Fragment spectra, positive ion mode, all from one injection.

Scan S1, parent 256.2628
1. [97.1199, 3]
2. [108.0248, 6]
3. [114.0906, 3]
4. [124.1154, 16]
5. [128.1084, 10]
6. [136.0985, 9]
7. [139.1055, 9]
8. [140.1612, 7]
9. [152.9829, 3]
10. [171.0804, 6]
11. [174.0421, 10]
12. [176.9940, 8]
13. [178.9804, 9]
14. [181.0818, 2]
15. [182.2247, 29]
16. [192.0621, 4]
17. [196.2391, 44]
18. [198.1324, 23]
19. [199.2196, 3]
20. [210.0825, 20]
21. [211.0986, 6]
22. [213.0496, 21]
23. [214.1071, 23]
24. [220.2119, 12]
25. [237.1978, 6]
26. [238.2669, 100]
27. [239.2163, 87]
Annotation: Tentative composition C16H34NO+. RT = 84.1 min

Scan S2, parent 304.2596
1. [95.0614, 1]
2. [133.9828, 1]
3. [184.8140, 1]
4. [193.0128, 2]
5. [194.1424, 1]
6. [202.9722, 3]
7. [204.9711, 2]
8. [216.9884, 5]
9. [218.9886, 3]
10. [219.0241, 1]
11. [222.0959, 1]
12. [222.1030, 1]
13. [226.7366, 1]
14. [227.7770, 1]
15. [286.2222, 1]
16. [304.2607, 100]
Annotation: Composition C18H35NNaO+; not identified further. Another ion of the same compound would help confirm this. RT = 84.2 min

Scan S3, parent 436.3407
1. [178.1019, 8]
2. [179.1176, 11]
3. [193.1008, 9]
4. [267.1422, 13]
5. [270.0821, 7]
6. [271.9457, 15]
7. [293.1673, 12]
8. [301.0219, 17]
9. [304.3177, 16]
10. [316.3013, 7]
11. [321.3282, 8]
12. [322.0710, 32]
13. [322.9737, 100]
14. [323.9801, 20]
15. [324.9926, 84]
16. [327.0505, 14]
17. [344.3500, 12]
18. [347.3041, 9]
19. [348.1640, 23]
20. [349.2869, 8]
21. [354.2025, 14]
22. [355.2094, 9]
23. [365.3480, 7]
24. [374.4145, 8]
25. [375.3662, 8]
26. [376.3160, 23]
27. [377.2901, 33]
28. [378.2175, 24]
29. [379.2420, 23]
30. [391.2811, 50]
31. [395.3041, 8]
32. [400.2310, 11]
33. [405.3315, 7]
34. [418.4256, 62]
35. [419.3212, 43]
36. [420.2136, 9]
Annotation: Tentative composition C26H46NO4+. A better scan would help confirm this. Some main peaks are unassigned, so the spectrum may be mixed. RT = 84.3 min

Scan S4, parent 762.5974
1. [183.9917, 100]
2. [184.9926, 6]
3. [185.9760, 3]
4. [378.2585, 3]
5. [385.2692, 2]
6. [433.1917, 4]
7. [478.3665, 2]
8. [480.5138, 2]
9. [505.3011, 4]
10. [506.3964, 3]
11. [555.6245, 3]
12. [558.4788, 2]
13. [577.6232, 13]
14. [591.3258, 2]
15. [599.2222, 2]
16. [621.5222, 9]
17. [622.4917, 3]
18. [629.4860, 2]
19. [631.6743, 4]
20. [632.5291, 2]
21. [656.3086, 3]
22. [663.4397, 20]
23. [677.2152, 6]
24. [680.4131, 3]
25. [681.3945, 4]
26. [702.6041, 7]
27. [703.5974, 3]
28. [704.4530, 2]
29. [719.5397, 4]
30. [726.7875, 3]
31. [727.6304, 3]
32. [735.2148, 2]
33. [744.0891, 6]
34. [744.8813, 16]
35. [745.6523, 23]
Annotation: Tentative composition C42H85NO8P+. Likely class: Glycerophospholipids. Estimated probability 0.60. RT = 84.5 min

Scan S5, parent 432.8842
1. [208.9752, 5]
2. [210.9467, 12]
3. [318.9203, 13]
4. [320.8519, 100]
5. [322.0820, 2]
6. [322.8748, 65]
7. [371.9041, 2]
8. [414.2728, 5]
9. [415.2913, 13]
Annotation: Likely inorganic or metal-containing ion. Estimated probability 0.80. RT = 84.3 min

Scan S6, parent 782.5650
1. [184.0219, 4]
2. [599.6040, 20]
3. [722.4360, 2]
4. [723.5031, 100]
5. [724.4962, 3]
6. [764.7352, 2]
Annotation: Tentative composition C42H82NNaO8P+. Some main peaks are unassigned, so the spectrum may be mixed. RT = 84.5 min

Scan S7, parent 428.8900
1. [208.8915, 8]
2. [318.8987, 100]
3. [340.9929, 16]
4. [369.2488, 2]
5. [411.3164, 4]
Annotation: Likely inorganic or metal-containing ion. A better scan would help confirm this. Estimated probability 0.78. RT = 84.3 min

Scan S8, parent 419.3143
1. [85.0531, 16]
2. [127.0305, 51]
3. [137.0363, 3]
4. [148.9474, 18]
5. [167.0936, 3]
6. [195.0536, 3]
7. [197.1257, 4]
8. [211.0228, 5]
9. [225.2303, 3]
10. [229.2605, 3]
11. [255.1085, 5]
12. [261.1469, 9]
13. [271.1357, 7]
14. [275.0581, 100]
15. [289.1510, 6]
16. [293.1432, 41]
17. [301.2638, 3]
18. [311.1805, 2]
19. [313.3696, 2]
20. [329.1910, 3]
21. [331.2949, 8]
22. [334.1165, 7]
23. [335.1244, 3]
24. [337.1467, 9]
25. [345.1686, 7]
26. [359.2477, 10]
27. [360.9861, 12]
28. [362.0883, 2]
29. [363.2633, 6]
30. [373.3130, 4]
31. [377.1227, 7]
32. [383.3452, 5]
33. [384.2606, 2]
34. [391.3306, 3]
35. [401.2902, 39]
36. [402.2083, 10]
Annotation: Tentative composition C26H43O4+. Some main peaks are unassigned, so the spectrum may be mixed. RT = 84.4 min

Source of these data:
Organism or sample type: Mus musculus
Acquired on: LTQ Orbitrap Velos
Run details: extract: MPLEx chloroform/methanol, lipid phase; strain: C57BL/6J; material: brain cortex; treatment: West Nile virus E218A mutant; time: 1 days; method: LC-MS/MS lipidomics, positive mode, C18 150 mm
Project: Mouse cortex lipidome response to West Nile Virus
